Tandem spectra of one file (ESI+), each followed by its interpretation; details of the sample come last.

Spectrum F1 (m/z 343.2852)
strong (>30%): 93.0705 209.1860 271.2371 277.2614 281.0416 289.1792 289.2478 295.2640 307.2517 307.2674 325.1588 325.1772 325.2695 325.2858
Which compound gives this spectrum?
Ion formula probably C20H39O4+. A better scan would help confirm this. Some main peaks are unassigned, so the spectrum may be mixed. Eluted at 16.2 min.

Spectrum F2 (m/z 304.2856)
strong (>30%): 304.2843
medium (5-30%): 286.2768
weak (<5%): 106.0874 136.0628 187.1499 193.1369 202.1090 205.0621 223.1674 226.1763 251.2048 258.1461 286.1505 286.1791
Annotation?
Neutral losses: H2O to 286.2768. Small ions: 106.0874 C4H12NO2+. Formula: undetermined. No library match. Eluted at 16.2 min.

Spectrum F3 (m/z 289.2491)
strong (>30%): 226.1801 [C13H24NO2+ loss of C2H9NO] 244.1904 [C13H26NO3+ loss of C2H7N]
medium (5-30%): 208.1678 208.1820
weak (<5%): 271.1357
Annotation?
C15H33N2O3+; most likely C15H29NO3 as [M+NH4]+. No structure assigned. Eluted at 16.2 min.
Chance of each structure for C15H29NO3 [M+NH4]+: 0.14 N-Dodecanoyl-N-methylglycine, CCCCCCCCCCCC(=O)N(C)CC(=O)O; 0.03 7-(octanoylamino)heptanoic acid, CCCCCCCC(=O)NCCCCCCC(=O)O; 0.03 7-(octylamino)-7-oxoheptanoic acid, CCCCCCCCNC(=O)CCCCCC(=O)O; 0.80 other

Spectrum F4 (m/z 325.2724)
strong (>30%): 289.2539 [C20H33O+ loss of 2 H2O]
medium (5-30%): 123.1182 133.1023 [C10H13+] 147.1157 149.1322 [C11H17+] 151.1113 [C10H15O+] 159.1155 161.1305 175.1514 215.1827 267.1592 271.2378 307.1880 307.2632 [C20H35O2+ loss of H2O]
What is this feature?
Ion formula probably C20H37O3+. A better scan would help confirm this. Eluted at 16.3 min.

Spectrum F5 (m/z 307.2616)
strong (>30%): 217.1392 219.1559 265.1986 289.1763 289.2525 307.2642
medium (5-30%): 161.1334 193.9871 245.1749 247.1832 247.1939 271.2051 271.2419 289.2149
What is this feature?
Ion formula probably C20H35O2+. A better scan would help confirm this. Eluted at 16.3 min.

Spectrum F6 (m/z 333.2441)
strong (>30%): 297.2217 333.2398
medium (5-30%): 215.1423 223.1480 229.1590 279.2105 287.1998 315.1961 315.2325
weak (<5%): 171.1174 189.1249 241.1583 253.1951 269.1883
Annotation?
Neutral losses: H2O to 315.2325. Formula candidates: C21H33O3+ (score 0.83, explains 65%). If C21H33O3+: assigned ions: 315.2325 C21H31O2+, 297.2217 C21H29O+, 287.1998 C19H27O2+, 279.2105 C21H27+, 269.1883 C19H25O+, 253.1951 C19H25+, 229.1590 C16H21O+, 215.1423 C15H19O+, 171.1174 C13H15+. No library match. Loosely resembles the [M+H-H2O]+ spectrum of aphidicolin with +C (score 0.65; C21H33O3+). Eluted at 16.4 min.

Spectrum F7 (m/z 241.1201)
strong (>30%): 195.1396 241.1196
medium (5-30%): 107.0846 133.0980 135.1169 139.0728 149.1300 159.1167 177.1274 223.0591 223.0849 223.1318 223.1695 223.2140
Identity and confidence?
Ion formula probably C11H17N2O4+. This spectrum alone may not be enough to confirm it. Eluted at 16.4 min.

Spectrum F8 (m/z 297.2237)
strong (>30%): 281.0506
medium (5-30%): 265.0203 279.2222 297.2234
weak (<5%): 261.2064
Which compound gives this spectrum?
Likely siloxane background ion. A better scan would help confirm this. Eluted at 16.4 min.

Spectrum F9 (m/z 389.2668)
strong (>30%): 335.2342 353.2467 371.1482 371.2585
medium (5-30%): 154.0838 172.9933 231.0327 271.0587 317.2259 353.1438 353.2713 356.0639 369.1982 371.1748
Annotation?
Neutral losses: H2O to 371.2585, 2 H2O to 353.2467, 3 H2O to 335.2342. Formula: undetermined. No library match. Eluted at 16.4 min.

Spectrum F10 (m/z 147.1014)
strong (>30%): 89.0607 [C4H9O2+ loss of C3H6O]
medium (5-30%): 61.0310 119.0866
Identity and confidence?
C7H15O3+; most likely C7H14O3 as [M+H]+. No structure assigned. Eluted at 16.4 min.
Chance of each structure for C7H14O3 [M+H]+: 0.07 2-ethoxy-2,4-dimethyl-1,3-dioxolane, CCOC1(C)OCC(C)O1; 0.07 2-(ethoxymethyl)-4-methyl-1,3-dioxolane, CCOCC1OCC(C)O1; 0.05 4-ethoxy-2,2-dimethyl-1,3-dioxolane, CCOC1COC(C)(C)O1; 0.81 other

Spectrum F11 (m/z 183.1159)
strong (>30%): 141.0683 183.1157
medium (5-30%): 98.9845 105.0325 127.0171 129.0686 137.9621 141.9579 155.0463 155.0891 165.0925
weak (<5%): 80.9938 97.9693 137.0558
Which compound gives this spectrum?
Neutral losses: C3H6 to 141.0683. Formula: undetermined. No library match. Eluted at 16.4 min.

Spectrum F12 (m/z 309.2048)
strong (>30%): 273.1839 [C18H25O2+ loss of 2 H2O] 291.1963 [C18H27O3+ loss of H2O] 309.2038 [C18H29O4+ (precursor)]
medium (5-30%): 123.1166 [C9H15+] 165.0887 165.1282 [C11H17O+] 185.1212 193.1559 217.1523 221.1584 251.0926 268.0685 273.2581 291.2671
Best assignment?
Ion formula probably C18H29O4+. Eluted at 16.4 min.

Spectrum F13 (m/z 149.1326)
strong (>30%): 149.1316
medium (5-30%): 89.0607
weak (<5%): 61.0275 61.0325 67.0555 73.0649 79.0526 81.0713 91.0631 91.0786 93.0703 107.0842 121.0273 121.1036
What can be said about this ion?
Ion formula probably C11H17+. May be an in-source fragment. Eluted at 16.4 min.

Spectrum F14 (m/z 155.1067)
strong (>30%): 67.0557 109.1008 [C8H13+ loss of CH2O2] 155.1064 [C9H15O2+ (precursor)]
medium (5-30%): 83.0874 95.0859 [C7H11+ loss of C2H4O2] 119.0839 137.0971 [C9H13O+ loss of H2O]
weak (<5%): 55.0579 59.0554 81.0717 107.0867 137.1287
What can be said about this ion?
The ion is C9H15O2+. A better scan would help confirm this. Eluted at 16.4 min.

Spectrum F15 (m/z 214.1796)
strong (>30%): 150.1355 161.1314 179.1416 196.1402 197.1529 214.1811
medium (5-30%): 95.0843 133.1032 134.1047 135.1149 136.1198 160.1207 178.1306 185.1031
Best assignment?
Ion formula probably C12H24NO2+. A better scan would help confirm this. Eluted at 16.4 min.

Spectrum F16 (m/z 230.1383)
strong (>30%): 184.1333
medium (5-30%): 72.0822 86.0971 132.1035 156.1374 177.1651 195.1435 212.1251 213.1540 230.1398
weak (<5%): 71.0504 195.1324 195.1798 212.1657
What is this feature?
Neutral losses: CH2O2 to 184.1333, C2H2O3 to 156.1374. Formula candidates: C11H20NO4+ (score 0.95, explains 43%). Top candidate: [M+H]+ of C11H19NO4. If C11H20NO4+: peaks explained: 184.1333 C10H18NO2+, 156.1374 C9H18NO+, 86.0971 C5H12N+. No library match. Eluted at 16.4 min.

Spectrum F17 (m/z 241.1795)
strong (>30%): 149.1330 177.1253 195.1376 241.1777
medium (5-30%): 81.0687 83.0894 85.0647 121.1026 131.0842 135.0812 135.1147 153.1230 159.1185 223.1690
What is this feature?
Neutral losses: H2O to 223.1690, C2H6O to 195.1376. Small ions: 149.1330 C11H17+. Formula: undetermined. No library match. Eluted at 16.4 min.

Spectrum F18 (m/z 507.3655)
strong (>30%): 277.2169 [C18H29O2+] 295.2287 [C18H31O3+] 353.2212 435.3238 [C30H43O2+ loss of H8O4] 453.3383 [C30H45O3+ loss of 3 H2O] 471.3437 489.3548 [C30H49O5+ loss of H2O]
medium (5-30%): 249.1745 303.2299 339.2389 355.2600 373.2731 [C24H37O3+] 375.2497 507.3718 [C30H51O6+ (precursor)]
Identity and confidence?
Ion formula probably C30H51O6+. Eluted at 16.4 min.

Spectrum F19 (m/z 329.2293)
strong (>30%): 275.2009 [C18H27O2+ loss of 3 H2O] 293.2123 [C18H29O3+ loss of 2 H2O] 329.2311 [C18H33O5+ (precursor)]
medium (5-30%): 155.1095 167.1043 171.0983 174.9938 202.1085 225.1493 [C13H21O3+] 239.2095 257.1912 [C18H25O+ loss of H8O4] 311.1868 311.2096 311.2392
Best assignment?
C18H33O5+; most likely C18H32O5 as [M+H]+. No structure assigned. A better scan would help confirm this. Eluted at 16.5 min.
Chance of each structure: 0.11 Phloionic acid, O=C(O)CCCCCCCC(O)C(O)CCCCCCCC(=O)O as [M+H-H2O]+; 0.04 CC=CC(O)CCC1C(O)CC(O)C1CCCCCCC(=O)O as [M+H]+; 0.85 other

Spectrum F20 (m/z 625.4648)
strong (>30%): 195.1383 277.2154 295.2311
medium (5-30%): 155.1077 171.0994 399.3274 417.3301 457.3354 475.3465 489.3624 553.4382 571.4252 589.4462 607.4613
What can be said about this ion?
Neutral losses: 2 H2O to 589.4462. Small ions: 155.1077 C9H15O2+. Formula: undetermined. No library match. Eluted at 16.5 min.

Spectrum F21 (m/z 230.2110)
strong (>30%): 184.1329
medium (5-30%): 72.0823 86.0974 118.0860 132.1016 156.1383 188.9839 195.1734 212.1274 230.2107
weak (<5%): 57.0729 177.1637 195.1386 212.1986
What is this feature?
C13H28NO2+; most likely C13H27NO2 as [M+H]+. No structure assigned. Some main peaks are unassigned, so the spectrum may be mixed. Eluted at 16.5 min.

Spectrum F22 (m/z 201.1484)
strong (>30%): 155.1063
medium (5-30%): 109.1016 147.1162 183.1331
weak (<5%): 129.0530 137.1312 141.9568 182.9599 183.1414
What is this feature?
Neutral losses: C2H6O to 155.1063. Formula candidates: C11H21O3+ (score 0.86, explains 39%). Top candidate: [M+H]+ of C11H20O3. If C11H21O3+: fragments: 155.1063 C9H15O2+, 147.1162 C11H15+, 109.1016 C8H13+. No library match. Eluted at 16.5 min.

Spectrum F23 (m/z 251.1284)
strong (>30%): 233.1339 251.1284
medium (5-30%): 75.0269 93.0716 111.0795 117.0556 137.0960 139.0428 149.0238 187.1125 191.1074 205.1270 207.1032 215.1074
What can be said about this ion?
C14H19O4+; most likely C14H18O4 as [M+H]+. No structure assigned. Some main peaks are unassigned, so the spectrum may be mixed. Eluted at 16.6 min.

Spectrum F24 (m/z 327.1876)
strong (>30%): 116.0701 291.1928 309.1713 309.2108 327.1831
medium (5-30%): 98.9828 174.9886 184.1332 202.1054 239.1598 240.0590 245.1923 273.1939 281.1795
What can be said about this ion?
Small ions: 116.0701 C5H10NO2+. Formula: undetermined. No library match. Eluted at 16.6 min.

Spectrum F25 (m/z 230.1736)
strong (>30%): 184.1337 [C10H18NO2+ loss of C2H6O]
medium (5-30%): 72.0825 85.0655 [C5H9O+] 118.0862 [C5H12NO2+] 132.1025 [C6H14NO2+ loss of C6H10O] 188.9828
weak (<5%): 184.1670 212.1288
What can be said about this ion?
C12H24NO3+; most likely C12H23NO3 as [M+H]+. No structure assigned. Likely class: Carboxylic acids and derivatives. Eluted at 16.6 min.

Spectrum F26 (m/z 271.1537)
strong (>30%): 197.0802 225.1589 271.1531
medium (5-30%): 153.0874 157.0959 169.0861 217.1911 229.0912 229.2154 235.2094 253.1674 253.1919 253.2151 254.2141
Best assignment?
The ion is C14H23O5+. A better scan would help confirm this. Eluted at 16.6 min.

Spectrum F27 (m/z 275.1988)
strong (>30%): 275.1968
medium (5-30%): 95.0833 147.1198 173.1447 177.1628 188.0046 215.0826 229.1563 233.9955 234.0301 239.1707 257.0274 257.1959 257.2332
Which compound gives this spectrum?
Neutral losses: C2H6O to 229.1563. Formula: undetermined. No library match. Eluted at 16.6 min.

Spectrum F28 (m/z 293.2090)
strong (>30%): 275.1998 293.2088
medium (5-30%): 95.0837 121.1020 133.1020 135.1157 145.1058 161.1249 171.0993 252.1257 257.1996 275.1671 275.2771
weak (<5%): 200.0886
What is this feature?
Neutral losses: H2O to 275.1998. Formula candidates: C18H29O3+ (score 0.58, explains 30%). If C18H29O3+: peaks explained: 275.1998 C18H27O2+, 133.1020 C10H13+, 121.1020 C9H13+. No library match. Eluted at 16.6 min.

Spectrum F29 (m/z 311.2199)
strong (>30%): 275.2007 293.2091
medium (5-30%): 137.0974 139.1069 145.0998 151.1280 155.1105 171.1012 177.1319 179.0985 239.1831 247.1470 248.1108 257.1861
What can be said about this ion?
Neutral losses: H2O to 293.2091, 2 H2O to 275.2007. Formula: undetermined. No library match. Eluted at 16.6 min.

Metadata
Acquired on: TripleTOF 5600
This injection: method: TripleTOF 5600+ positive, Phenyl-Hexyl nanoLC; run type: pooled QC
Title: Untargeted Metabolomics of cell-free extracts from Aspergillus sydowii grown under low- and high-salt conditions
